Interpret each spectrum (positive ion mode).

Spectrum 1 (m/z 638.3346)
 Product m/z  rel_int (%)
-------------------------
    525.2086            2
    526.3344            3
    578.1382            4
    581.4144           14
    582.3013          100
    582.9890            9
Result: Ion formula probably C33H54NO7P2+. This ion alone may not settle the call. Much of the strong signal is not assigned to this ion. tR 36.3 min.

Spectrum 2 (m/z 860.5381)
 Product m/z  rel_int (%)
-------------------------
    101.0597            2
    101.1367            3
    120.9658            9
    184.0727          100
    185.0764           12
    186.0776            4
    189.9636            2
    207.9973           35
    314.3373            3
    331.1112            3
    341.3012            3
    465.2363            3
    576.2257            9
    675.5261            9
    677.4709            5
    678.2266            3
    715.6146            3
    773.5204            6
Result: Ion formula probably C48H79NO10P+. This ion alone may not settle the call. tR 35.9 min.
Peak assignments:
m/z 184.0727 C5H15NO4P+

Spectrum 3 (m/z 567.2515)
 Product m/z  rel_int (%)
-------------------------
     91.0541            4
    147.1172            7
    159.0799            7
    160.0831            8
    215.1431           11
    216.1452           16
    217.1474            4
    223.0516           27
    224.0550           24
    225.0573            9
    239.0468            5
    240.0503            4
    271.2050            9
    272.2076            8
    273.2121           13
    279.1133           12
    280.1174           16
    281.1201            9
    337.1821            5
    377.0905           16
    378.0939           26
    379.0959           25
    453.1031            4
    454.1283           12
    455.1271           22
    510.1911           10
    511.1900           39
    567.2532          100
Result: Mass differences fit C4H8 to 511.1900. Small ions: 147.1172 C11H15+, 91.0541 C7H7+. tR 35.5 min.

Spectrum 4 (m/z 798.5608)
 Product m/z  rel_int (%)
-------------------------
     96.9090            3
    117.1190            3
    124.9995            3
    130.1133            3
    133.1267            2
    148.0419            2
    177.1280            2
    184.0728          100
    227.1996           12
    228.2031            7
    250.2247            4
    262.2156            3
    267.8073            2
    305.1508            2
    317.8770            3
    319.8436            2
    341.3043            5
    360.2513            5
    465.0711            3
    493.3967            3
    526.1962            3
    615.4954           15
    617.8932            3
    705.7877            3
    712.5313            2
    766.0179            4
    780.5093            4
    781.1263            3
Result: Likely the lipid PC 36:4;O (C44H80NO9P, [M+H]+). tR 35.6 min.
Peak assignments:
m/z 184.0728 C5H15NO4P+
m/z 227.1996 C14H27O2+
m/z 341.3043 C21H41O3+
m/z 360.2513 C22H34NO3+
m/z 615.4954 C39H67O5+ (loss of C5H14NO4P)

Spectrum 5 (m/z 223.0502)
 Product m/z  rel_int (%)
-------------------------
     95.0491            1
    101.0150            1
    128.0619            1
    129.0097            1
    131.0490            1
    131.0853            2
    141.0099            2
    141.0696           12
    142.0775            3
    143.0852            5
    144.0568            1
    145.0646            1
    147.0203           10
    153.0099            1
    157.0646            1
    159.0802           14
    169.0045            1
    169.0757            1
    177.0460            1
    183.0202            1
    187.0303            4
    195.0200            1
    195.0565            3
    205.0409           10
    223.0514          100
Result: Mass differences fit H2O to 205.0409, CO to 195.0565, 2 H2O to 187.0303. Formula candidates: C12H12ClO2+, score 0.79. If C12H12ClO2+: main product ions: 205.0409 C12H10ClO+, 195.0565 C11H12ClO+, 195.0200 C10H8ClO2+, 187.0303 C12H8Cl+, 183.0202 C9H8ClO2+, 177.0460 C11H10Cl+, 169.0045 C8H6ClO2+, 159.0802 C11H11O+, 157.0646 C11H9O+, 153.0099 C8H6ClO+, 147.0203 C6H8ClO2+, 145.0646 C10H9O+, 143.0852 C11H11+, 141.0696 C11H9+, 141.0099 C7H6ClO+, 131.0853 C10H11+, 131.0490 C9H7O+, 129.0097 C6H6ClO+, 101.0150 C5H6Cl+, 95.0491 C6H7O+. tR 35.7 min.

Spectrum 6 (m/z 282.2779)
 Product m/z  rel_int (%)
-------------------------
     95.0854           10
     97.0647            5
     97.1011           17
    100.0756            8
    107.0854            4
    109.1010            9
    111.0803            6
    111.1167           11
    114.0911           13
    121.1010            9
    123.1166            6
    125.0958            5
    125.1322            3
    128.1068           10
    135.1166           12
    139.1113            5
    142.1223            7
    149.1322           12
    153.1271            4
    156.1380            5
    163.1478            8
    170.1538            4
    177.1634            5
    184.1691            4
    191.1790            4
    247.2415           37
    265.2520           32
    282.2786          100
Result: Tentatively the lipid FA 18:1 amide (C18H35NO, [M+H]+). tR 35.4 min.
Peak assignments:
m/z 95.0854 C7H11+ (loss of C11H25NO)
m/z 97.0647 C6H9O+ (loss of C12H27N)
m/z 97.1011 C7H13+ (loss of C11H23NO)
m/z 100.0756 C5H10NO+ (loss of C13H26)
m/z 107.0854 C8H11+ (loss of C10H25NO)
m/z 109.1010 C8H13+ (loss of C10H23NO)
m/z 111.0803 C7H11O+ (loss of C11H25N)
m/z 111.1167 C8H15+ (loss of C10H21NO)
m/z 114.0911 C6H12NO+ (loss of C12H24)
m/z 121.1010 C9H13+ (loss of C9H23NO)
m/z 123.1166 C9H15+ (loss of C9H21NO)
m/z 125.0958 C8H13O+ (loss of C10H23N)
m/z 125.1322 C9H17+ (loss of C9H19NO)
m/z 128.1068 C7H14NO+ (loss of C11H22)
m/z 135.1166 C10H15+ (loss of C8H21NO)
m/z 139.1113 C9H15O+ (loss of C9H21N)
m/z 142.1223 C8H16NO+ (loss of C10H20)
m/z 149.1322 C11H17+ (loss of C7H19NO)
m/z 153.1271 C10H17O+ (loss of C8H19N)
m/z 156.1380 C9H18NO+ (loss of C9H18)
m/z 170.1538 C10H20NO+ (loss of C8H16)
m/z 184.1691 C11H22NO+ (loss of C7H14)
m/z 247.2415 C18H31+ (loss of H2O + NH3)
m/z 265.2520 C18H33O+ (loss of NH3)
m/z 282.2786 C18H36NO+ precursor

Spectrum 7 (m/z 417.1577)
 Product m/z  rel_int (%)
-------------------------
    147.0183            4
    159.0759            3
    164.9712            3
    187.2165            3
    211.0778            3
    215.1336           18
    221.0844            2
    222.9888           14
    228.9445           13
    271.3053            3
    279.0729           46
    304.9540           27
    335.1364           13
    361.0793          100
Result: Ion formula probably C19H31O6P2+. A better scan would help confirm this. Much of the strong signal is not assigned to this ion. tR 36.2 min.

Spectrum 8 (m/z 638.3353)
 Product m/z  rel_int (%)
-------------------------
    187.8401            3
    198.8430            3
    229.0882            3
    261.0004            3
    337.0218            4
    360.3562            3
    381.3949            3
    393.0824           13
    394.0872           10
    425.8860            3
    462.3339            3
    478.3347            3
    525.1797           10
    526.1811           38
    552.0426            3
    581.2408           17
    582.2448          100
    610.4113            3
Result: Ion formula probably C33H54NO7P2+. This ion alone may not settle the call. Much of the strong signal is not assigned to this ion. tR 35.2 min.

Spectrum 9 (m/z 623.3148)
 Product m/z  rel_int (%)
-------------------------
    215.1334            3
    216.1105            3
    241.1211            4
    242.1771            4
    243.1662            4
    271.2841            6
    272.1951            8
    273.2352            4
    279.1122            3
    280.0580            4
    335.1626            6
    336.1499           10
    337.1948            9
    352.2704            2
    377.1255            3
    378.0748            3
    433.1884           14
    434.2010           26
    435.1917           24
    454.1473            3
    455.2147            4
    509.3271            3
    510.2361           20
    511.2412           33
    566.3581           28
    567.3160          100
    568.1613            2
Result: Ion formula probably C33H51O7P2+. The selected precursor is its M+2 isotope peak. tR 35.4 min.

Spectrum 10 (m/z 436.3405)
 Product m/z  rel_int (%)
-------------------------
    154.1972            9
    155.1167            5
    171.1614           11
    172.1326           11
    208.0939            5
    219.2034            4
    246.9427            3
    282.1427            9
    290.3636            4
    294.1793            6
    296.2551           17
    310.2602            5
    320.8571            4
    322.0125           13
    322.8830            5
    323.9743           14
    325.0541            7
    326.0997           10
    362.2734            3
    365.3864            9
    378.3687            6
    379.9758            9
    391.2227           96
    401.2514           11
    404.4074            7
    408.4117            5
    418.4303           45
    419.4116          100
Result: Ion formula probably C26H46NO4+. Much of the strong signal is not assigned to this ion. tR 35.3 min.

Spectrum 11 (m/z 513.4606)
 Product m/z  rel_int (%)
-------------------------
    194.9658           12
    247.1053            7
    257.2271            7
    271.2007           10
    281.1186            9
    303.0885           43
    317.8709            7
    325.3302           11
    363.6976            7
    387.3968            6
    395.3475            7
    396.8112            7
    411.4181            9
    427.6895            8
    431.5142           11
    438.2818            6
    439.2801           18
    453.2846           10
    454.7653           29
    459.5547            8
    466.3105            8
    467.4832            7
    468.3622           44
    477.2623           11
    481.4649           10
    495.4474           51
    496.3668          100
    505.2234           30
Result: Ion formula probably C30H61N2O4+. A better scan would help confirm this. Much of the strong signal is not assigned to this ion. tR 35.2 min.

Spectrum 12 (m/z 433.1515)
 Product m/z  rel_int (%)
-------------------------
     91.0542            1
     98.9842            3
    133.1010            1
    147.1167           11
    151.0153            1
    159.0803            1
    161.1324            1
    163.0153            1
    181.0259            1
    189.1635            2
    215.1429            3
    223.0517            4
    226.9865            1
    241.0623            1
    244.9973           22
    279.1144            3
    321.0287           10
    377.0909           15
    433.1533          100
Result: Mass differences fit C4H8 to 377.0909. Small ions: 161.1324 C12H17+, 147.1167 C11H15+. Formula candidates: C19H31O7P2+, score 0.25; C24H27NaO4P+, score 0.08. tR 35.7 min.

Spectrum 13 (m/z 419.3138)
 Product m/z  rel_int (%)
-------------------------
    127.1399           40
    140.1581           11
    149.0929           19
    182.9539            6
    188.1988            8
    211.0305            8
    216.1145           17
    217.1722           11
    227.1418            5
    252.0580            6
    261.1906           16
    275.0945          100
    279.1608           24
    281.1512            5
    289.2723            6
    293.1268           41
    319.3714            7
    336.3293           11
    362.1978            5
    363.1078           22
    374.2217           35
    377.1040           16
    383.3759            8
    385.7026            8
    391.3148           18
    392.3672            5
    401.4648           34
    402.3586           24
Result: The ion is C26H43O4+. A better scan would help confirm this. Much of the strong signal is not assigned to this ion. tR 36.1 min.

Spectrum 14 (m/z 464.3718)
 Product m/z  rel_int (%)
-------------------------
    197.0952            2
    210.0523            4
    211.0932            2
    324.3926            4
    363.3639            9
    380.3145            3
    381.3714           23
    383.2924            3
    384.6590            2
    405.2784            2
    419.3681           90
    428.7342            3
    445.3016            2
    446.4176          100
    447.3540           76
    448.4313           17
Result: Ion formula probably C28H50NO4+. Much of the strong signal is not assigned to this ion. tR 36.1 min.

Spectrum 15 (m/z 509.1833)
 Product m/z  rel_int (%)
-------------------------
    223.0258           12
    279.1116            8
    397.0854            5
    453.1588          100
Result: Formula candidates: C26H29N4O5S+, score 0.13; C34H25N2O3+, score 0.08. tR 35.5 min.

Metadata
Source: Mus musculus
MS platform: LTQ Orbitrap Velos
Treatment: West Nile virus E218A mutant
Extract: MPLEx chloroform/methanol, lipid phase
Method: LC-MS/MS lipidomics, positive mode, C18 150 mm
Material: brain cortex
Strain: C57BL/6J
Time: 6 days
Study: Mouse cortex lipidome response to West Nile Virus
Keywords: omics, lipidomics, WNV
MassIVE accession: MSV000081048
